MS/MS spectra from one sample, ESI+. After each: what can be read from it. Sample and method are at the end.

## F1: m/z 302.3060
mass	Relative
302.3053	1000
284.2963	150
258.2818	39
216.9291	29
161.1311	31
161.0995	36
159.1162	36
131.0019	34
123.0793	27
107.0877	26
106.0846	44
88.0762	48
Composition C18H40NO2+; not identified further. Elutes at 5.9 min.

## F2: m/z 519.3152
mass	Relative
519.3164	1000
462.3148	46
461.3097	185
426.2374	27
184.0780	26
[M+Na]+ of C24H48O10; best candidate, uncertain: CCCCCCCCOCCOCCOCCOCCOCCOCCOCCOCC(=O)O. This scan alone may not settle the call. Estimated probability 0.54. Elutes at 5.9 min.
Ranked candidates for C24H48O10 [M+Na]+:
- CCCCCCCCOCCOCCOCCOCCOCCOCCOCCOCC(=O)O (54%)
- not listed (46%)

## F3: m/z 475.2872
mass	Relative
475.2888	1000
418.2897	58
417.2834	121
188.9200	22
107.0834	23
[M+Na]+ of C22H44O9; best candidate, uncertain: CCCCCCCCOCCOCCOCCOCCOCCOCCOCC(=O)O. This scan alone may not settle the call. Estimated probability 0.57. Elutes at 5.9 min.
Ranked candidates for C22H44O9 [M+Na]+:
- CCCCCCCCOCCOCCOCCOCCOCCOCCOCC(=O)O (57%)
- not listed (43%)

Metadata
Sample origin: Mus musculus
Mass spectrometer: maXis
Sample metadata: material: cecal contents; treatment: control virus (no DREADD) with C21; time: day 10 final; genotype: TH-Cre
